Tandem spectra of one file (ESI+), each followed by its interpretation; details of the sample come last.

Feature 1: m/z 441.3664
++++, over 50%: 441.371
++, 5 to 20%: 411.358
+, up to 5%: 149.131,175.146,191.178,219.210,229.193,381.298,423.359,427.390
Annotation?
Precursor loses H2O to 423.359, CH2O to 411.358. No confident formula. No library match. tR 777 s.

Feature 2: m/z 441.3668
++++, over 50%: 441.370 [C30H49O2+ (precursor)]
+++, 20 to 50%: 423.363 [C30H47O+ (H2O lost)]
++, 5 to 20%: 161.130,175.147 [C13H19+],179.143 [C12H19O+],191.178 [C14H23+],381.296,413.373 [C29H49O+ (CO lost)],424.363,427.387
Identity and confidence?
Ion formula C30H49O2+; adduct and structure open. A better scan would help confirm this. Confidence 0.97. tR 775 s.

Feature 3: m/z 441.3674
++++, over 50%: 441.370 [C30H49O2+ (precursor)]
++, 5 to 20%: 191.178 [C14H23+],411.359 [C29H47O+ (CH2O lost)],423.363 [C30H47O+ (H2O lost)],427.391
+, up to 5%: 135.117 [C10H15+],161.133 [C12H17+],219.210 [C16H27+],247.204 [C17H27O+],409.380
What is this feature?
Ion formula C30H49O2+; adduct and structure open. A better scan would help confirm this. Confidence 0.97. tR 776 s.
Chance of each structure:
Protopanaxatriol, CC(C)=CCCC(C)(O)C1CCC2(C)C1C(O)CC1C3(C)CCC(O)C(C)(C)C3C(O)CC12C as [M+H-2H2O]+: 5%
Betulinaldehyde, C=C(C)C1CCC2(C=O)CCC3(C)C(CCC4C5(C)CCC(O)C(C)(C)C5CCC43C)C12 as [M+H]+: 5%
3beta-3-Hydroxy-18-lupen-21-one, CC(C)C1=C2C3CCC4C5(C)CCC(O)C(C)(C)C5CCC4(C)C3(C)CCC2(C)CC1=O as [M+H]+: 4%
other: 86%

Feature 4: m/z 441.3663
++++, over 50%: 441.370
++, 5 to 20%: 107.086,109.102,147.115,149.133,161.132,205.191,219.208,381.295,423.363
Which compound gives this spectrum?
Low-mass fragments fit 149.133 C11H17+, 109.102 C8H13+, 107.086 C8H11+. No confident formula. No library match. tR 785 s.

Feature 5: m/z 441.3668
++++, over 50%: 441.370 [C30H49O2+ (precursor)]
++, 5 to 20%: 121.100 [C9H13+],161.130,187.148 [C14H19+],191.177 [C14H23+],411.367,423.357 [C30H47O+ (H2O lost)],427.390
+, up to 5%: 163.146 [C12H19+],413.370
What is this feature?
Ion formula C30H49O2+; adduct and structure open. A better scan would help confirm this. Confidence 0.96. tR 775 s.

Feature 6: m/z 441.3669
++++, over 50%: 441.372 [C30H49O2+ (precursor)]
+++, 20 to 50%: 423.359 [C30H47O+ (H2O lost)]
++, 5 to 20%: 95.085 [C7H11+],109.102 [C8H13+],149.131 [C11H17+],161.132 [C12H17+],163.146 [C12H19+],175.147 [C13H19+],191.177 [C14H23+],205.194 [C15H25+]
Identity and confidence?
Likely formula C30H48O2 ([M+H]+, ion C30H49O2+). A better scan would help confirm this. Confidence 0.76. tR 787 s.

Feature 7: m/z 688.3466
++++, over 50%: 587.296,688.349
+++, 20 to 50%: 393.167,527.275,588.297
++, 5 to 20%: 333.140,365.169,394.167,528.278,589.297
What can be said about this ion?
Ranked ion formulas (unconfirmed): C40H50NO9+ 0.22. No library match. tR 789 s.

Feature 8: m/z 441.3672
++++, over 50%: 441.370 [C30H49O2+ (precursor)]
+++, 20 to 50%: 423.362 [C30H47O+ (H2O lost)]
++, 5 to 20%: 109.100 [C8H13+],123.115 [C9H15+],147.116 [C11H15+],149.131 [C11H17+],161.133 [C12H17+],175.145,205.194 [C15H25+],424.359
What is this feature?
Likely formula C30H48O2 ([M+H]+, ion C30H49O2+). A better scan would help confirm this. Confidence 0.74. tR 786 s.

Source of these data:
Mass spectrometer: Maxis II q-TOF
Preparation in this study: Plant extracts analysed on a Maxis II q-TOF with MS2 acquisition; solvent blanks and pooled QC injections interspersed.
Run type: pooled QC
Title: Various plant parts
Keywords: Euphorbia, LC-MS
